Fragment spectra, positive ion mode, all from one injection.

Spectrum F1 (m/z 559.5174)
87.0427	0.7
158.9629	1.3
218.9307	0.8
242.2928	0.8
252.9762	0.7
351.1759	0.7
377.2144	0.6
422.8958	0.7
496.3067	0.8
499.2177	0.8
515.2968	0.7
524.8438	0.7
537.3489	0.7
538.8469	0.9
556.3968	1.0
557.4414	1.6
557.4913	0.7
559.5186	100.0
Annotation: Tentative composition C34H68N2NaO2+. This ion alone may not settle the call. Retention 619 s.

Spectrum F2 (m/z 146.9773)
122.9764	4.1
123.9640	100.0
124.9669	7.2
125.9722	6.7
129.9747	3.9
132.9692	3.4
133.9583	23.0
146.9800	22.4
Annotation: Reads as inorganic or metal-containing ion. A better scan would help confirm this. Retention 614 s.

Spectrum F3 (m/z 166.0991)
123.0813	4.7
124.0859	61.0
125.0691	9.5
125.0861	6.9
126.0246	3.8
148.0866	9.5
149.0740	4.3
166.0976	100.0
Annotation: Low-mass fragments fit 148.0866 C8H10N3+, 123.0813 C8H11O+. No confident formula. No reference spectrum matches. Retention 617 s.

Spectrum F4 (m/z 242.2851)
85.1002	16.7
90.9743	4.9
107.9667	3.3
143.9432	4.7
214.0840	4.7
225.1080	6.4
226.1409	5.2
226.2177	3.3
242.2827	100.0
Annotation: The ion is C16H36N+. A better scan would help confirm this. Retention 609 s.

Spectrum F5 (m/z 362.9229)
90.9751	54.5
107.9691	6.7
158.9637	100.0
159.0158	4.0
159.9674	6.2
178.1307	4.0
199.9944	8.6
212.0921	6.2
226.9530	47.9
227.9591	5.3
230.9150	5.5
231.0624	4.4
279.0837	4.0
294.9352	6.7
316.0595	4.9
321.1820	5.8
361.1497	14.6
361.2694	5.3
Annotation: Reads as inorganic or metal-containing ion. Retention 612 s.

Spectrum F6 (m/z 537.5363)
117.0881	2.1
123.0797	2.4
189.9541	2.6
223.0563	2.6
245.8976	2.8
254.2514	2.7
267.9997	2.1
272.2464	2.1
281.2983	22.7
282.2787	100.0 = C18H36NO+
283.1922	2.8
283.2863	19.3
287.3472	2.2
299.3044	29.1 = C18H39N2O+
300.3028	6.0
485.3867	2.4
535.2213	2.5
537.5347	66.9 = C34H69N2O2+ precursor
Annotation: Tentatively N-[2-(hexadecanoylamino)ethyl]hexadecanamide, CCCCCCCCCCCCCCCC(=O)NCCNC(=O)CCCCCCCCCCCCCCC or a related isomer (C34H68N2O2, [M+H]+). Class: Fatty Acyls. Retention 621 s.
Ranked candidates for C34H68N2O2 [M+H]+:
  N-[2-(hexadecanoylamino)ethyl]hexadecanamide, CCCCCCCCCCCCCCCC(=O)NCCNC(=O)CCCCCCCCCCCCCCC: 0.65
  other: 0.35

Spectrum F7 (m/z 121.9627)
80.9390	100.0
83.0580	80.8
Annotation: Reads as inorganic or metal-containing ion. A better scan would help confirm this. Retention 619 s.

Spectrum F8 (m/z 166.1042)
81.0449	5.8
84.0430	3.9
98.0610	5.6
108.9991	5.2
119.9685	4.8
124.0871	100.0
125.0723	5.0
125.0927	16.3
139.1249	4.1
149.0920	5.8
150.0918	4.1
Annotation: No confident formula. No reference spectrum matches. Retention 618 s.

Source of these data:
Source: Homo sapiens
Mass spectrometer: impact
Study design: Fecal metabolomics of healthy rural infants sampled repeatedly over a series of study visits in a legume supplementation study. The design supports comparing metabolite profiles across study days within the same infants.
Material: feces
Extract: ethanol-water (9:1)
Time: day 0
Method: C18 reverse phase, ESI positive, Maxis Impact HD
Clinical group: healthy
Title: Malawi Legume Study
Tags: Stool, metabolomics
MassIVE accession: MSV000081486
